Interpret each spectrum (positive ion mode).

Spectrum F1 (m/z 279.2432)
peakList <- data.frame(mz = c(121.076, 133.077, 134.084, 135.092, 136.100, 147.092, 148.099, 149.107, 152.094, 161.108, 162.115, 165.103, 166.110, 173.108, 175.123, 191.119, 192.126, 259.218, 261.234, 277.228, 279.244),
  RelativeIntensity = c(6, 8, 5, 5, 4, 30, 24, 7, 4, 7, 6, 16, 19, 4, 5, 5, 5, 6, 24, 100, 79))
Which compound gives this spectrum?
Neutral losses: H2O to 261.234. By mass alone: 121.076 C7H9N2+. It comes off at 8.5 min.

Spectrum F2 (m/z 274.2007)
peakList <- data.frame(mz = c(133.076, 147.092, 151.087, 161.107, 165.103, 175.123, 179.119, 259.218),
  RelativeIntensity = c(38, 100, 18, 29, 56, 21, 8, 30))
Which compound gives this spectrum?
Unknown. It comes off at 8.5 min.

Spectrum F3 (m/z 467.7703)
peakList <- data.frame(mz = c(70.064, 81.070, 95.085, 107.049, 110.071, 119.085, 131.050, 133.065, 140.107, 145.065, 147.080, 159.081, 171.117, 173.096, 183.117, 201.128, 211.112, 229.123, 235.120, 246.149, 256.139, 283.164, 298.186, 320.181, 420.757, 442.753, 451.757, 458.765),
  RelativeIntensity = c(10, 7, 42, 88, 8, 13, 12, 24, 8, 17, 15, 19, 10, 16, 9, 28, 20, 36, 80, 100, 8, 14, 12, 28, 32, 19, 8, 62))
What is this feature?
By mass alone: 171.117 C13H15+, 119.085 C9H11+, 110.071 C5H8N3+, 107.049 C7H7O+, 95.085 C7H11+. It comes off at 8.5 min.

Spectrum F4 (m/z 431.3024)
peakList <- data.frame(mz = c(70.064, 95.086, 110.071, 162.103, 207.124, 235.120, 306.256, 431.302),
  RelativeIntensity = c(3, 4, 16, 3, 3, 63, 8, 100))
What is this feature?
Formula candidates: C24H39N4O3+ (score 0.09, explains 92%). By mass alone: 110.071 C5H8N3+, 95.086 C7H11+. Often a marker: 110.071 (histidine immonium); isomers are possible. It comes off at 8.6 min.

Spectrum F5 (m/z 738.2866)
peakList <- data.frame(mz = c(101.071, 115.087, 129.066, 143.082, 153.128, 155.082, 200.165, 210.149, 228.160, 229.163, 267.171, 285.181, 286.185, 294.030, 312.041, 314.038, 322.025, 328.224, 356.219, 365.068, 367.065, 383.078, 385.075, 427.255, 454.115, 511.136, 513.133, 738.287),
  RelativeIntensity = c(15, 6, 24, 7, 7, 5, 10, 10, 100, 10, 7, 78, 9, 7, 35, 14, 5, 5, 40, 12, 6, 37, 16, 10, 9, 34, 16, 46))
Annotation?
By mass alone: 153.128 C10H17O+, 143.082 C6H11N2O2+, 129.066 C5H9N2O2+, 115.087 C5H11N2O+, 101.071 C4H9N2O+. It comes off at 8.6 min.

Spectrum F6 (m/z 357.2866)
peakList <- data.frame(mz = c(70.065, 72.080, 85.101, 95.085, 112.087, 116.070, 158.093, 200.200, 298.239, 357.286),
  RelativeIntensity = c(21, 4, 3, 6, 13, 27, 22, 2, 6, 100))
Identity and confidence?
[M+H]+ of C18H36N4O3; a weak lead is Arg-C12:0, CCCCCCCCCCCC(=O)NC(CCCNC(=N)N)C(=O)O or something close to it. (p = 0.66). It comes off at 8.8 min.
Ranked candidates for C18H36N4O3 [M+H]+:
  Arg-C12:0, CCCCCCCCCCCC(=O)NC(CCCNC(=N)N)C(=O)O 66%
  other 34%

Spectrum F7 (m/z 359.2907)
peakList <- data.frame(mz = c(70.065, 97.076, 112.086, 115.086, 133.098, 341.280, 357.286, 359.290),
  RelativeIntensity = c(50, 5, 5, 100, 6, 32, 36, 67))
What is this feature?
Peaks explained: 341.280 C19H37N2O3+, 133.098 C5H13N2O2+, 115.086 C5H11N2O+, 70.065 C4H8N+. Likely 3-hydroxytetradecanoyl ornithine, CCCCCCCCCCCC(O)CC(=O)NC(CCCN)C(=O)O or a close isomer (C19H38N2O4, [M+H]+). (p = 0.86). It comes off at 8.8 min.
Ranked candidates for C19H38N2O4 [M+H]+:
  3-hydroxytetradecanoyl ornithine, CCCCCCCCCCCC(O)CC(=O)NC(CCCN)C(=O)O 86%
  other 14%

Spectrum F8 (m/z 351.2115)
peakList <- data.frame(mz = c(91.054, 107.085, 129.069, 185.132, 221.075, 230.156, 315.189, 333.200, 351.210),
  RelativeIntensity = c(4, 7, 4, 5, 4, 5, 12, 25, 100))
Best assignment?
Neutral losses: H2O to 333.200, 2 H2O to 315.189. By mass alone: 129.069 C10H9+, 107.085 C8H11+, 91.054 C7H7+. Often a marker: 91.054 (benzyl or tropylium); isomers are possible. It comes off at 8.9 min.

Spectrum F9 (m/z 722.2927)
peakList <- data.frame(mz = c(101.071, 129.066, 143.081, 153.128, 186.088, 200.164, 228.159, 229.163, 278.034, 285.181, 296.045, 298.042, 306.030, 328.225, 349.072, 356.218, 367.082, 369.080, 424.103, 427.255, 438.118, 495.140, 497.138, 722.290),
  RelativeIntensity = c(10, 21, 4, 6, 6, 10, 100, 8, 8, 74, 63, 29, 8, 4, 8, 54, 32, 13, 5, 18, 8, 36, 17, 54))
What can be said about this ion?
Formula candidates: C38H48N3O7S2+ (score 0.61, explains 100%). If right, neutral C38H47N3O7S2, [M+H]+. If C38H48N3O7S2+: peaks explained: 495.140 C26H27N2O4S2+, 285.181 C14H25N2O4+, 228.159 C12H22NO3+. It comes off at 8.9 min.

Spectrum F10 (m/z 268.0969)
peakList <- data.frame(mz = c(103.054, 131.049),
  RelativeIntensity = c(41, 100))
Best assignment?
The ion is C16H14NO3+. (p = 0.97). It comes off at 9.4 min.

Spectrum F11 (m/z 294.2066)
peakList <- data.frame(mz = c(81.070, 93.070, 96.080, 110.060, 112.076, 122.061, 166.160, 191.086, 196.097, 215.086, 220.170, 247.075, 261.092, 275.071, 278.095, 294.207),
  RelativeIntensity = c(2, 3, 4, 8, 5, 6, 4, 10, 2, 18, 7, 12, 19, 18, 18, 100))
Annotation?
By mass alone: 122.061 C7H8NO+, 112.076 C6H10NO+, 110.060 C6H8NO+, 93.070 C7H9+, 81.070 C6H9+. It comes off at 9.6 min.

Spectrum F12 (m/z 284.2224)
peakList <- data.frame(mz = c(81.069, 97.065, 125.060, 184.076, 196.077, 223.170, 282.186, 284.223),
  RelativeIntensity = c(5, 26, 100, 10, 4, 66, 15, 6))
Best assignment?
Best ion formula, uncertain: C16H30NO3+. (p = 0.50). It comes off at 9.7 min.

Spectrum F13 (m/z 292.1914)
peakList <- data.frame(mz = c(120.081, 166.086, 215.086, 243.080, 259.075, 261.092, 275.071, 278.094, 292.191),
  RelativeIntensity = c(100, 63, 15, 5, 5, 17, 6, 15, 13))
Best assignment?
Tentatively Phe-C8:0, CCCCCCCC(=O)NC(Cc1ccccc1)C(=O)O (C17H25NO3, [M+H]+). (p = 0.68). It comes off at 9.8 min.
Ranked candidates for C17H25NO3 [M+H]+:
  Phe-C8:0, CCCCCCCC(=O)NC(Cc1ccccc1)C(=O)O 68%
  other 32%

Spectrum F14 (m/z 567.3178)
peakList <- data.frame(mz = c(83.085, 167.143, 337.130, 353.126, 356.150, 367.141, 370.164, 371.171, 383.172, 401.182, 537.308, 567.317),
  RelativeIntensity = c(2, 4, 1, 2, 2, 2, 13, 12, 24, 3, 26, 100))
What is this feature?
Formula candidates: C31H43N4O6+ (score 0.19, explains 100%). Neutral losses: CH2O to 537.308. By mass alone: 167.143 C11H19O+, 83.085 C6H11+. It comes off at 9.8 min.

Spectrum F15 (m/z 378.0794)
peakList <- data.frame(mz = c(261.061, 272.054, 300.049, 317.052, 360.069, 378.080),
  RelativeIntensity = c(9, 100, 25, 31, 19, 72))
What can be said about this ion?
Formula candidates: C12H21KNO10+ (score 0.61, explains 90%). If right, neutral C12H21NO10, [M+K]+. Neutral losses: H2O to 360.069. It comes off at 9.8 min.

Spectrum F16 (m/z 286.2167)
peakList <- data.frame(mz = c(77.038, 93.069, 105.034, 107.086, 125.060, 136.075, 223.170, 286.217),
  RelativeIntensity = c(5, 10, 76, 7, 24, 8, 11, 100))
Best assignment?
Peaks explained: 136.075 C8H10NO+, 107.086 C8H11+, 105.034 C7H5O+, 93.069 C7H9+, 77.038 C6H5+. Best ion formula, uncertain: C19H28NO+. (p = 0.56). It comes off at 9.8 min.

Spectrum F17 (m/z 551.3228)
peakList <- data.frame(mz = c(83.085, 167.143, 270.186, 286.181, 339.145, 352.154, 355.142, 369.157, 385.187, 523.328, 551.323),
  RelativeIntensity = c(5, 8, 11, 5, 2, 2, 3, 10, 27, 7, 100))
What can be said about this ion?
Formula candidates: C31H43N4O5+ (score 0.24, explains 89%). Neutral losses: CO to 523.328. By mass alone: 167.143 C11H19O+, 83.085 C6H11+. It comes off at 10.2 min.

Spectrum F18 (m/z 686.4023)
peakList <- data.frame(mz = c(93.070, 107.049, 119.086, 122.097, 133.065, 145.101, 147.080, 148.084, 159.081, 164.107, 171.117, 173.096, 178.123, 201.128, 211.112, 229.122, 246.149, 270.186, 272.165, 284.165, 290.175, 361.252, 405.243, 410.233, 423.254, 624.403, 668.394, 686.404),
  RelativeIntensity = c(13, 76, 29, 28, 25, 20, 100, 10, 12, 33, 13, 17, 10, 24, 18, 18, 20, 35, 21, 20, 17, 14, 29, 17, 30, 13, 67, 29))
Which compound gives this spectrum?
Formula candidates: C35H61NO10P+ (score 0.77, explains 96%). If right, neutral C35H60NO10P, [M+H]+. If C35H61NO10P+: peaks explained: 668.394 C35H59NO9P+, 270.186 C18H24NO+, 147.080 C10H11O+, 107.049 C7H7O+. It comes off at 10.3 min.

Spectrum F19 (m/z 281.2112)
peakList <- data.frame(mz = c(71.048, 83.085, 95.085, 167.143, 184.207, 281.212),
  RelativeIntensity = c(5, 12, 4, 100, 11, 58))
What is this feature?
Best ion formula, uncertain: C17H29O3+. (p = 0.67). It comes off at 10.4 min.

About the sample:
Species: Burkholderia thailandensis
Mass spectrometer: impact II
Preparation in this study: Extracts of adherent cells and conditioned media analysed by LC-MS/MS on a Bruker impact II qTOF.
Strain: E264
Material: bacterial culture extract
Project: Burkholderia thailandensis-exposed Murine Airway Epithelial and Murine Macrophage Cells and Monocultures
